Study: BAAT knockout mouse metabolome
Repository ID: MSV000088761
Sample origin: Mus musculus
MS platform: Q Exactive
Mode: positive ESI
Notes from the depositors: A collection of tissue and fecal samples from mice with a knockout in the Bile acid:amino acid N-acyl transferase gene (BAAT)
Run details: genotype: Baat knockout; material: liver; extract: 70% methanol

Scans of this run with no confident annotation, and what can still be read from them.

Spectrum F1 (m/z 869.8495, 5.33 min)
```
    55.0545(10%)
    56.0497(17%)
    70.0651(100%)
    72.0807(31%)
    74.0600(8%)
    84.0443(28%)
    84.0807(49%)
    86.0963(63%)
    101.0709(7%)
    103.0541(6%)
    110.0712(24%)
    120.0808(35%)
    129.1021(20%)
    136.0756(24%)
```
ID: Fragments with one fitting formula: 136.0756 C8H10NO+, 129.1021 C6H13N2O+, 120.0808 C8H10N+, 110.0712 C5H8N3+, 103.0541 C8H7+, 101.0709 C4H9N2O+, 86.0963 C5H12N+, 84.0807 C5H10N+, 84.0443 C4H6NO+, 74.0600 C3H8NO+, 72.0807 C4H10N+, 70.0651 C4H8N+, 56.0497 C3H6N+, 55.0545 C4H7+. Possible markers: 136.0756 (tyrosine immonium), 120.0808 (phenylalanine immonium), 110.0712 (histidine immonium).

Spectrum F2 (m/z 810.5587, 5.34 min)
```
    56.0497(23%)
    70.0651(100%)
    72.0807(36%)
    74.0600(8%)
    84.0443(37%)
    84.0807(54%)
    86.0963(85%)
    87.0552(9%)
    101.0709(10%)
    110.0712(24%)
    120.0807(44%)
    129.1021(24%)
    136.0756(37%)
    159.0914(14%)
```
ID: Fragments with one fitting formula: 159.0914 C10H11N2+, 136.0756 C8H10NO+, 129.1021 C6H13N2O+, 120.0807 C8H10N+, 110.0712 C5H8N3+, 101.0709 C4H9N2O+, 87.0552 C3H7N2O+, 86.0963 C5H12N+, 84.0807 C5H10N+, 84.0443 C4H6NO+, 74.0600 C3H8NO+, 72.0807 C4H10N+, 70.0651 C4H8N+, 56.0497 C3H6N+. Possible markers: 136.0756 (tyrosine immonium), 120.0807 (phenylalanine immonium), 110.0712 (histidine immonium).

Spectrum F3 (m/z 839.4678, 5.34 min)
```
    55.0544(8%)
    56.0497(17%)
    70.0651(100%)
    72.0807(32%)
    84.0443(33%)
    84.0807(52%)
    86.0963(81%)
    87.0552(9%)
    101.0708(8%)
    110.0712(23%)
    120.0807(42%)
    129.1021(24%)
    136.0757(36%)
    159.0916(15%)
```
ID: Fragments with one fitting formula: 159.0916 C10H11N2+, 136.0757 C8H10NO+, 129.1021 C6H13N2O+, 120.0807 C8H10N+, 110.0712 C5H8N3+, 101.0708 C4H9N2O+, 87.0552 C3H7N2O+, 86.0963 C5H12N+, 84.0807 C5H10N+, 84.0443 C4H6NO+, 72.0807 C4H10N+, 70.0651 C4H8N+, 56.0497 C3H6N+, 55.0544 C4H7+. Possible markers: 136.0757 (tyrosine immonium), 120.0807 (phenylalanine immonium), 110.0712 (histidine immonium).

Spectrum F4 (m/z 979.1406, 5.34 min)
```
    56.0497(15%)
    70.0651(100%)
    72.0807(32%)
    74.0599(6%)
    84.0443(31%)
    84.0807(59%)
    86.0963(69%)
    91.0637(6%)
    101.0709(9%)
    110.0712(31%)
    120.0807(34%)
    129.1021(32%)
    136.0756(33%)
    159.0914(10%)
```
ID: Fragments with one fitting formula: 159.0914 C10H11N2+, 136.0756 C8H10NO+, 129.1021 C6H13N2O+, 120.0807 C8H10N+, 110.0712 C5H8N3+, 101.0709 C4H9N2O+, 86.0963 C5H12N+, 84.0807 C5H10N+, 84.0443 C4H6NO+, 74.0599 C3H8NO+, 72.0807 C4H10N+, 70.0651 C4H8N+, 56.0497 C3H6N+. Possible markers: 136.0756 (tyrosine immonium), 120.0807 (phenylalanine immonium), 110.0712 (histidine immonium).

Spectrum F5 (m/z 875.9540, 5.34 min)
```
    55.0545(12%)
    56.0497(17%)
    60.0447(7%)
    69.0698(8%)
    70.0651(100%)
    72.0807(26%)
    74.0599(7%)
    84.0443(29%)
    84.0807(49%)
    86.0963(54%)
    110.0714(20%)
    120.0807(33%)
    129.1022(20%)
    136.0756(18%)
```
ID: Fragments with one fitting formula: 136.0756 C8H10NO+, 129.1022 C6H13N2O+, 120.0807 C8H10N+, 110.0714 C5H8N3+, 86.0963 C5H12N+, 84.0807 C5H10N+, 84.0443 C4H6NO+, 74.0599 C3H8NO+, 72.0807 C4H10N+, 70.0651 C4H8N+, 69.0698 C5H9+, 60.0447 C2H6NO+, 56.0497 C3H6N+, 55.0545 C4H7+. Possible markers: 136.0756 (tyrosine immonium), 120.0807 (phenylalanine immonium), 110.0714 (histidine immonium).

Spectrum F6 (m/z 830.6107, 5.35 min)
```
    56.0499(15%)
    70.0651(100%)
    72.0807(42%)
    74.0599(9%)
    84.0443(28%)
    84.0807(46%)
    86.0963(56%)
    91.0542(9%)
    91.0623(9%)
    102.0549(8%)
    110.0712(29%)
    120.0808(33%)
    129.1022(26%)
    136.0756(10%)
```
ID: Fragments with one fitting formula: 136.0756 C8H10NO+, 129.1022 C6H13N2O+, 120.0808 C8H10N+, 110.0712 C5H8N3+, 102.0549 C4H8NO2+, 91.0542 C7H7+, 86.0963 C5H12N+, 84.0807 C5H10N+, 84.0443 C4H6NO+, 74.0599 C3H8NO+, 72.0807 C4H10N+, 70.0651 C4H8N+, 56.0499 C3H6N+. Possible markers: 120.0808 (phenylalanine immonium), 110.0712 (histidine immonium), 86.0963 (leucine or isoleucine immonium).

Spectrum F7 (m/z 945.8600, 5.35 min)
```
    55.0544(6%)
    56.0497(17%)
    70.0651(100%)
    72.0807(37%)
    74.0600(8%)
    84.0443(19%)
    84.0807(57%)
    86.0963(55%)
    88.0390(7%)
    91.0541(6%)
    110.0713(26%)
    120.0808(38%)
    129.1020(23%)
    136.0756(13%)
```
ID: Fragments with one fitting formula: 136.0756 C8H10NO+, 129.1020 C6H13N2O+, 120.0808 C8H10N+, 110.0713 C5H8N3+, 91.0541 C7H7+, 88.0390 C3H6NO2+, 86.0963 C5H12N+, 84.0807 C5H10N+, 84.0443 C4H6NO+, 74.0600 C3H8NO+, 72.0807 C4H10N+, 70.0651 C4H8N+, 56.0497 C3H6N+, 55.0544 C4H7+. Possible markers: 120.0808 (phenylalanine immonium), 110.0713 (histidine immonium), 86.0963 (leucine or isoleucine immonium).

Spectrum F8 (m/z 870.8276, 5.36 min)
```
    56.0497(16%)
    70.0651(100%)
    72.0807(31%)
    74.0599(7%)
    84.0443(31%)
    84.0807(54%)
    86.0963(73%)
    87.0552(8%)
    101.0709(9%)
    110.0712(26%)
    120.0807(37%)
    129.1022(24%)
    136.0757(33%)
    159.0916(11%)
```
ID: Fragments with one fitting formula: 159.0916 C10H11N2+, 136.0757 C8H10NO+, 129.1022 C6H13N2O+, 120.0807 C8H10N+, 110.0712 C5H8N3+, 101.0709 C4H9N2O+, 87.0552 C3H7N2O+, 86.0963 C5H12N+, 84.0807 C5H10N+, 84.0443 C4H6NO+, 74.0599 C3H8NO+, 72.0807 C4H10N+, 70.0651 C4H8N+, 56.0497 C3H6N+. Possible markers: 136.0757 (tyrosine immonium), 120.0807 (phenylalanine immonium), 110.0712 (histidine immonium).

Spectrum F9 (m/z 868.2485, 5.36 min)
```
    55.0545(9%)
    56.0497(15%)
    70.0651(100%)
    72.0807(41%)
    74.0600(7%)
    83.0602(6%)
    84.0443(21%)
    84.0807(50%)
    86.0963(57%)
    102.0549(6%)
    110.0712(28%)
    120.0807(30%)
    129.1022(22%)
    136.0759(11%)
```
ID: Fragments with one fitting formula: 136.0759 C8H10NO+, 129.1022 C6H13N2O+, 120.0807 C8H10N+, 110.0712 C5H8N3+, 102.0549 C4H8NO2+, 86.0963 C5H12N+, 84.0807 C5H10N+, 84.0443 C4H6NO+, 83.0602 C4H7N2+, 74.0600 C3H8NO+, 72.0807 C4H10N+, 70.0651 C4H8N+, 56.0497 C3H6N+, 55.0545 C4H7+. Possible markers: 120.0807 (phenylalanine immonium), 110.0712 (histidine immonium), 86.0963 (leucine or isoleucine immonium).

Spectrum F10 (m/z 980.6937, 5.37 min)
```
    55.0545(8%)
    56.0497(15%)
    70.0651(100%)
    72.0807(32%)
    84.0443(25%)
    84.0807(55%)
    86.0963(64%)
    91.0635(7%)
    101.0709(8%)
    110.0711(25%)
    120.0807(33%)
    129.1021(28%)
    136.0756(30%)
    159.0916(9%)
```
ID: Fragments with one fitting formula: 159.0916 C10H11N2+, 136.0756 C8H10NO+, 129.1021 C6H13N2O+, 120.0807 C8H10N+, 110.0711 C5H8N3+, 101.0709 C4H9N2O+, 86.0963 C5H12N+, 84.0807 C5H10N+, 84.0443 C4H6NO+, 72.0807 C4H10N+, 70.0651 C4H8N+, 56.0497 C3H6N+, 55.0545 C4H7+. Possible markers: 136.0756 (tyrosine immonium), 120.0807 (phenylalanine immonium), 110.0711 (histidine immonium).

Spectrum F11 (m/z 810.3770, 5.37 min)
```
    56.0497(19%) = C3H6N+
    70.0651(100%) = C4H8N+
    72.0807(35%) = C4H10N+
    84.0443(35%) = C4H6NO+
    84.0807(56%) = C5H10N+
    86.0963(89%) = C5H12N+
    87.0551(9%) = C3H7N2O+
    88.0392(9%) = C3H6NO2+
    101.0708(11%) = C4H9N2O+
    110.0712(24%) = C5H8N3+
    120.0807(49%) = C8H10N+
    129.1020(26%) = C6H13N2O+
    136.0756(40%) = C8H10NO+
    159.0917(14%) = C10H11N2+
```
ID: Tentative composition C38H60N5O10S2+. This ion alone may not settle the call.

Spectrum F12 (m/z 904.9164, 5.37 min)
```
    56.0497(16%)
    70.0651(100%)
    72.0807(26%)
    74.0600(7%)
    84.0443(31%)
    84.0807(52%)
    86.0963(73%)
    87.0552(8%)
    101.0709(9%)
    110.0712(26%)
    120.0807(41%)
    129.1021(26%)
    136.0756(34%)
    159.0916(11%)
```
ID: Fragments with one fitting formula: 159.0916 C10H11N2+, 136.0756 C8H10NO+, 129.1021 C6H13N2O+, 120.0807 C8H10N+, 110.0712 C5H8N3+, 101.0709 C4H9N2O+, 87.0552 C3H7N2O+, 86.0963 C5H12N+, 84.0807 C5H10N+, 84.0443 C4H6NO+, 74.0600 C3H8NO+, 72.0807 C4H10N+, 70.0651 C4H8N+, 56.0497 C3H6N+. Possible markers: 136.0756 (tyrosine immonium), 120.0807 (phenylalanine immonium), 110.0712 (histidine immonium).

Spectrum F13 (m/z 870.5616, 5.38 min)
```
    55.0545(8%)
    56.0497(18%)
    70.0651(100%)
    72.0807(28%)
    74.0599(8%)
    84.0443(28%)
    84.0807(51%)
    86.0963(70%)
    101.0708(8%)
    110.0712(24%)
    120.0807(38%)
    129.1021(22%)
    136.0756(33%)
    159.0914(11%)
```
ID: Fragments with one fitting formula: 159.0914 C10H11N2+, 136.0756 C8H10NO+, 129.1021 C6H13N2O+, 120.0807 C8H10N+, 110.0712 C5H8N3+, 101.0708 C4H9N2O+, 86.0963 C5H12N+, 84.0807 C5H10N+, 84.0443 C4H6NO+, 74.0599 C3H8NO+, 72.0807 C4H10N+, 70.0651 C4H8N+, 56.0497 C3H6N+, 55.0545 C4H7+. Possible markers: 136.0756 (tyrosine immonium), 120.0807 (phenylalanine immonium), 110.0712 (histidine immonium).

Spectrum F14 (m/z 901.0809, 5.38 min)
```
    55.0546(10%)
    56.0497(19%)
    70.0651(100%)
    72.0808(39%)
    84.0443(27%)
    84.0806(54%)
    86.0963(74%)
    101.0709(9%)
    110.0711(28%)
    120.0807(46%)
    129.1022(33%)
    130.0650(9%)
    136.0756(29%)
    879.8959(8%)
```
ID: Fragments with one fitting formula: 136.0756 C8H10NO+, 130.0650 C9H8N+, 129.1022 C6H13N2O+, 120.0807 C8H10N+, 110.0711 C5H8N3+, 101.0709 C4H9N2O+, 86.0963 C5H12N+, 84.0806 C5H10N+, 84.0443 C4H6NO+, 72.0808 C4H10N+, 70.0651 C4H8N+, 56.0497 C3H6N+, 55.0546 C4H7+. Possible markers: 136.0756 (tyrosine immonium), 120.0807 (phenylalanine immonium), 110.0711 (histidine immonium).

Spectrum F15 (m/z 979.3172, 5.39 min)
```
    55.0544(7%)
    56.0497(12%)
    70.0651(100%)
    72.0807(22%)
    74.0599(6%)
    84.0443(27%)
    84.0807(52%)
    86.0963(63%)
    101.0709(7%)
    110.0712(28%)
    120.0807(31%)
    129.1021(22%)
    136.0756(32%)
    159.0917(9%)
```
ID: Fragments with one fitting formula: 159.0917 C10H11N2+, 136.0756 C8H10NO+, 129.1021 C6H13N2O+, 120.0807 C8H10N+, 110.0712 C5H8N3+, 101.0709 C4H9N2O+, 86.0963 C5H12N+, 84.0807 C5H10N+, 84.0443 C4H6NO+, 74.0599 C3H8NO+, 72.0807 C4H10N+, 70.0651 C4H8N+, 56.0497 C3H6N+, 55.0544 C4H7+. Possible markers: 136.0756 (tyrosine immonium), 120.0807 (phenylalanine immonium), 110.0712 (histidine immonium).
